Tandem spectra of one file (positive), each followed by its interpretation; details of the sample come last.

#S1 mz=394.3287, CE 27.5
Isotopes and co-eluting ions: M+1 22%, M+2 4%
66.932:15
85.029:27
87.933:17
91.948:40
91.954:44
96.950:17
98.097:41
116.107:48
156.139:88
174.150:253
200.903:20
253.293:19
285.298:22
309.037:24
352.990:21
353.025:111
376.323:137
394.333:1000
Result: Fragments with one fitting formula: 98.097 C6H12N+, 85.029 C4H5O2+. Formula: undetermined. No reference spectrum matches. RT 2.0 min.

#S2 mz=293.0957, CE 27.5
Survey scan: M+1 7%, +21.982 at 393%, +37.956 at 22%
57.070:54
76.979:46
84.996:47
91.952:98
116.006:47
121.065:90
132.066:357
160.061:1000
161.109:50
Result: [M+H]+ of C10H16N2O8, probably EDTA, O=C(O)CN(CCN(CC(=O)O)CC(=O)O)CC(=O)O. Likely class: Carboxylic acids and derivatives. RT 2.0 min.
Peaks: 57.070 = C4H9+; 121.065 = C8H9O+; 132.066 = C5H10NO3+; 160.061 = C6H10NO4+ from *CCN(CC(=O)O)CC(=O)O
Ranked candidates for C10H16N2O8 [M+H]+: EDTA, O=C(O)CN(CCN(CC(=O)O)CC(=O)O)CC(=O)O, p=89%; none of these, p=11%

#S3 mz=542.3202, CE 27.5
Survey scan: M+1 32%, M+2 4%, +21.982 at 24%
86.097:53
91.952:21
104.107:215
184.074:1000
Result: Likely the lipid LPC 20:5 (C28H48NO7P, [M+H]+). RT 2.1 min.
Peaks: 86.097 = C5H12N+; 104.107 = C5H14NO+; 184.074 = C5H15NO4P+

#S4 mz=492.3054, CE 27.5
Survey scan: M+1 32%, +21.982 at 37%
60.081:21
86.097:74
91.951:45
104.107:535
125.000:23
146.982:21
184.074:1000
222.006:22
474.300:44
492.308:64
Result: Tentatively the lipid LPC 16:2 (C24H46NO7P, [M+H]+). RT 2.1 min.
Peaks: 86.097 = C5H12N+; 104.107 = C5H14NO+; 184.074 = C5H15NO4P+; 474.300 = C24H45NO6P+ (H2O lost); 492.308 = C24H47NO7P+ precursor

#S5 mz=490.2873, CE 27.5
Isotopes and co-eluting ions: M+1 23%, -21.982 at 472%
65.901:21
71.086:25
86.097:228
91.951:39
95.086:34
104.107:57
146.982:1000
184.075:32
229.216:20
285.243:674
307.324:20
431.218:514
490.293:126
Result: Tentatively the lipid LPC 14:0 (C22H46NO7P, [M+Na]+). RT 2.1 min.
Peaks: 86.097 = C5H12N+; 104.107 = C5H14NO+; 146.982 = C2H5NaO4P+; 285.243 = C17H33O3+; 431.218 = C19H37NaO7P+ (C3H9N lost); 490.293 = C22H46NNaO7P+ precursor

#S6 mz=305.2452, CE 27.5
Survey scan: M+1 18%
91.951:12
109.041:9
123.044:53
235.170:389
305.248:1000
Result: Ion formula probably C20H33O2+. RT 2.1 min.
Peaks: 123.044 = C7H7O2+; 235.170 = C15H23O2+ (C5H10 lost); 305.248 = C20H33O2+ precursor

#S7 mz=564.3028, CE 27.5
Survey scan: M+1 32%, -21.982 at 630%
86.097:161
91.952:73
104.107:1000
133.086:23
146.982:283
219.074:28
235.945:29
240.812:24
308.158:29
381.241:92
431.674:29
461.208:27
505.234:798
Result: Tentatively the lipid LPC 20:5 (C28H48NO7P, [M+Na]+). RT 2.2 min.
Peaks: 86.097 = C5H12N+; 104.107 = C5H14NO+; 146.982 = C2H5NaO4P+; 505.234 = C25H39NaO7P+ (C3H9N lost)

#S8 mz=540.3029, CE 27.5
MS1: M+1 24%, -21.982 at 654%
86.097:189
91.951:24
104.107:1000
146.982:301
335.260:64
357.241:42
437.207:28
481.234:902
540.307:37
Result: Ion C26H48NNaO7P+, likely [M+Na]+ of C26H48NO7P; structure open. Likely class: Glycerophospholipids. RT 2.3 min.
Peaks: 86.097 = C5H12N+; 104.107 = C5H14NO+; 146.982 = C2H5NaO4P+; 335.260 = C21H35O3+; 481.234 = C23H39NaO7P+ (C3H9N lost); 540.307 = C26H48NNaO7P+ precursor

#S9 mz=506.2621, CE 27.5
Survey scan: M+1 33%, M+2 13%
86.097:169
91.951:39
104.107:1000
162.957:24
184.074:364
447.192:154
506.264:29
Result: Tentatively the lipid LPC 14:0 (C22H46NO7P, [M+K]+). RT 2.3 min.
Peaks: 86.097 = C5H12N+; 104.107 = C5H14NO+; 447.192 = C19H37KO7P+ (C3H9N lost); 506.264 = C22H46KNO7P+ precursor

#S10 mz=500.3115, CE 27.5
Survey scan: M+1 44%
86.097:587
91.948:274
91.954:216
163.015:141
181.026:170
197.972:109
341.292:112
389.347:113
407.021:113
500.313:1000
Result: Ion formula probably C26H47NO6P+. Another ion of the same compound would help confirm this. RT 2.3 min.
Peaks: 86.097 = C5H12N+; 163.015 = C5H8O4P+; 181.026 = C5H10O5P+; 500.313 = C26H47NO6P+ precursor

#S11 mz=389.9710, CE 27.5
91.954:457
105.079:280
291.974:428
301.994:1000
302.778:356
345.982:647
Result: Reads as inorganic or metal-containing ion. RT 2.3 min.

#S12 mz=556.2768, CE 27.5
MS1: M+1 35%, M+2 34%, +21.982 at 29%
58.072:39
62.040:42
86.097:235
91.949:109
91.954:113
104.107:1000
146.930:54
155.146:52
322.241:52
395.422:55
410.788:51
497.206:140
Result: Likely the lipid LPC 18:3 (C26H48NO7P, [M+K]+). RT 2.3 min.
Peaks: 86.097 = C5H12N+; 104.107 = C5H14NO+; 322.241 = C19H32NO3+; 497.206 = C23H39KO7P+ (C3H9N lost)

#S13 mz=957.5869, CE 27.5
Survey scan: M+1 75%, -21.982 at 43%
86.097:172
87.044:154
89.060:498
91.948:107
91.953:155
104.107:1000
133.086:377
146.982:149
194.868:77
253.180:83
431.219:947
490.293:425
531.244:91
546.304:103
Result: Ion formula C44H92N2NaO14P2+; adduct and structure open. This scan alone may not settle the call. RT 2.3 min.
Peaks: 86.097 = C5H12N+; 87.044 = C4H7O2+; 89.060 = C4H9O2+; 104.107 = C5H14NO+; 133.086 = C6H13O3+; 146.982 = C2H5NaO4P+; 546.304 = C23H49NO11P+

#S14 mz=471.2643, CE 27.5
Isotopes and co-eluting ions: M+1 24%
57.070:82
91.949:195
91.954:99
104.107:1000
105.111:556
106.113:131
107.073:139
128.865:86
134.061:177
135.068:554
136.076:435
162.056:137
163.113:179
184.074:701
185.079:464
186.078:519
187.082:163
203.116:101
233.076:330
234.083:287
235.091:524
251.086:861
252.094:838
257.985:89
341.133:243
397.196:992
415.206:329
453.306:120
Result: Fragments with one fitting formula: 104.107 C5H14NO+, 57.070 C4H9+. Possible markers: 104.107 (choline). Formula: undetermined. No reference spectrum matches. RT 2.3 min.

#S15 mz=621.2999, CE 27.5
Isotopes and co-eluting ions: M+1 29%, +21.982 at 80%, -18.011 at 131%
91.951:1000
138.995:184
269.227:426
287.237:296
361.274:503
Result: Ranked ion formulas (unconfirmed): C36H46FN2O2S2+, score 0.15. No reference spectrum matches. RT 2.3 min.

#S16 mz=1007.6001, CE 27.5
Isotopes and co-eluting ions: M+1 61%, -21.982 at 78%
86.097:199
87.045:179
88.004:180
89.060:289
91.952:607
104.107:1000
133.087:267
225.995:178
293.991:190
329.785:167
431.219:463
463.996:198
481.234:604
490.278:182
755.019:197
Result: Fragments with one fitting formula: 104.107 C5H14NO+, 89.060 C4H9O2+, 87.045 C4H7O2+, 86.097 C5H12N+. Possible markers: 104.107 (choline), 89.060 (polyethylene glycol unit), 86.097 (leucine or isoleucine immonium). Formula: undetermined. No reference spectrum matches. RT 2.3 min.

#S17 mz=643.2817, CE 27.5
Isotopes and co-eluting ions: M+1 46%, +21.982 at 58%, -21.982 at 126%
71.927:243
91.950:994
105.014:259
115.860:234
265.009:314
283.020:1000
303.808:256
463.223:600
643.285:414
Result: Ion formula C29H49NaO12P+; adduct and structure open. This scan alone may not settle the call. RT 2.3 min.

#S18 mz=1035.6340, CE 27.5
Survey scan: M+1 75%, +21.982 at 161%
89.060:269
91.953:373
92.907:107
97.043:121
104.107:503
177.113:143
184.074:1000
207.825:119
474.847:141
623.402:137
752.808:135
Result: Tentatively the lipid LPC 18:3 (C26H48NO7P, [2M+H]+). Another ion of the same compound would help confirm this. RT 2.3 min.
Peaks: 104.107 = C5H14NO+; 184.074 = C5H15NO4P+

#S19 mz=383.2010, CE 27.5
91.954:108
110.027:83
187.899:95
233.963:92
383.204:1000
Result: Ion formula C18H32NaO7+; adduct and structure open. This scan alone may not settle the call. RT 2.3 min.

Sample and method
Instrument: Thermo Q Exactive Orbitrap
Sample: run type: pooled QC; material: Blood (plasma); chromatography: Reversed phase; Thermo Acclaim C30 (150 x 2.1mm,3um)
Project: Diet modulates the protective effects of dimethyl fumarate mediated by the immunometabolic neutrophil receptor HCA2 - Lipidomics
